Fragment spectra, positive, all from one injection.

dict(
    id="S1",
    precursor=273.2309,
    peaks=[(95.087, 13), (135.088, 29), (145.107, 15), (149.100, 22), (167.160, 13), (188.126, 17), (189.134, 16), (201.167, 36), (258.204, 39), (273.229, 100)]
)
No confident match or formula. Eluted at 163 s.

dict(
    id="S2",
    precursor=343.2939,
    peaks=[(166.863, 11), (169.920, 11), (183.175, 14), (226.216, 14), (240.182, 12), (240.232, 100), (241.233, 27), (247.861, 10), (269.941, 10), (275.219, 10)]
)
Best ion formula, uncertain: C19H39N2O3+. Confidence 0.86. Eluted at 598 s.
Peaks: m/z 183.175 C12H23O+; m/z 226.216 C14H28NO+; m/z 240.232 C15H30NO+

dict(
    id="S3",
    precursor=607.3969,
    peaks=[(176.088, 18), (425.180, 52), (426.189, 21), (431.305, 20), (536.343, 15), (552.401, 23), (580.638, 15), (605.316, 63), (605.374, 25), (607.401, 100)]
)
Unknown. Eluted at 129 s.

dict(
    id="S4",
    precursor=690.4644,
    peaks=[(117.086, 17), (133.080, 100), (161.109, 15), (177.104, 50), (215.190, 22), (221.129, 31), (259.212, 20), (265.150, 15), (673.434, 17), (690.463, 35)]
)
Losses from the precursor: NH3 to 673.434. Eluted at 131 s.

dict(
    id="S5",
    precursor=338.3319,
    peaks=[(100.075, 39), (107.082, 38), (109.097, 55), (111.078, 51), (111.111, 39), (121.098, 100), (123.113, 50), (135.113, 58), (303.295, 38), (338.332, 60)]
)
Losses from the precursor: H2O + NH3 to 303.295. Eluted at 185 s.

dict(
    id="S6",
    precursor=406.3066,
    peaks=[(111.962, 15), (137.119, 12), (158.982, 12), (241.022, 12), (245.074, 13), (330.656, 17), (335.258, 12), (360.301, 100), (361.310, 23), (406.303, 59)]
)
Losses from the precursor: CH2O2 to 360.301. Formula candidates: C21H45NO4P+ (59% of fragment height). Eluted at 171 s.

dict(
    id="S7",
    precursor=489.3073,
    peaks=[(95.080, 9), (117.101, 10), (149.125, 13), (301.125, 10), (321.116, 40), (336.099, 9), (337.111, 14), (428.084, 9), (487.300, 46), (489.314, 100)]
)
Small ions: 117.101 C5H13N2O+. Eluted at 393 s.

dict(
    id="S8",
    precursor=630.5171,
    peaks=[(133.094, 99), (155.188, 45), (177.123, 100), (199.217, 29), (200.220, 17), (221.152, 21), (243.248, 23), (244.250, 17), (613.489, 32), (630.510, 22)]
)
Losses from the precursor: NH3 to 613.489. Eluted at 622 s.

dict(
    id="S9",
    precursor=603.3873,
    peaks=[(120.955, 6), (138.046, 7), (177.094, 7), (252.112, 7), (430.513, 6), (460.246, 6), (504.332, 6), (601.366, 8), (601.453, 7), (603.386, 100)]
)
Best ion formula, uncertain: C35H55O8+. Eluted at 166 s.

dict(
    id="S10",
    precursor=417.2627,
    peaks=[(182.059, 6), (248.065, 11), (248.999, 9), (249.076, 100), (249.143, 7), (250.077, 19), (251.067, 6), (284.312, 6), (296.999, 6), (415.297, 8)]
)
Best ion formula, uncertain: C25H37O5+. Confidence 0.87. Eluted at 607 s.
Peaks: m/z 249.076 C13H13O5+

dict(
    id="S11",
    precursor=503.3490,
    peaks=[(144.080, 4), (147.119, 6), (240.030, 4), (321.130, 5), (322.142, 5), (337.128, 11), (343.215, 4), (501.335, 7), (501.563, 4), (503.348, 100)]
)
Small ions: 144.080 C10H10N+. Eluted at 157 s.

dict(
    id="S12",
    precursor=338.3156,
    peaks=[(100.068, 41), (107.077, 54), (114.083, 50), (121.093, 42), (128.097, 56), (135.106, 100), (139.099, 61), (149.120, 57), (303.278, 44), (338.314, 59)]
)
Losses from the precursor: H2O + NH3 to 303.278. Eluted at 183 s.

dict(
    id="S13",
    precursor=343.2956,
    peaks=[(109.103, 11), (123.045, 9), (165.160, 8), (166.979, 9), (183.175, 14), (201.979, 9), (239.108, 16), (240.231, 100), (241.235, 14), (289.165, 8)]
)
Best ion formula, uncertain: C19H39N2O3+. Confidence 0.90. Eluted at 357 s.
Peaks: m/z 183.175 C12H23O+; m/z 240.231 C15H30NO+

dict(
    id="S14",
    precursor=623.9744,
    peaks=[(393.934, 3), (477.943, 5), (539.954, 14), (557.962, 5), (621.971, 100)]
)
Likely inorganic or metal-containing ion. Confidence 0.80. Eluted at 166 s.

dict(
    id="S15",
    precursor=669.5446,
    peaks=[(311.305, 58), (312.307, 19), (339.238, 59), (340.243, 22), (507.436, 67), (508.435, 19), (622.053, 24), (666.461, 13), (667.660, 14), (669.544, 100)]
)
Formula candidates: C38H73N2O7+ (59% of fragment height). Eluted at 163 s.

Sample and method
Acquired on: maXis
Study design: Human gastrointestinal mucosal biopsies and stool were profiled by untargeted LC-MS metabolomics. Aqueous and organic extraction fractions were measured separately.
Run type: blank
Method: organic extract, maXis
Study: Human dataset
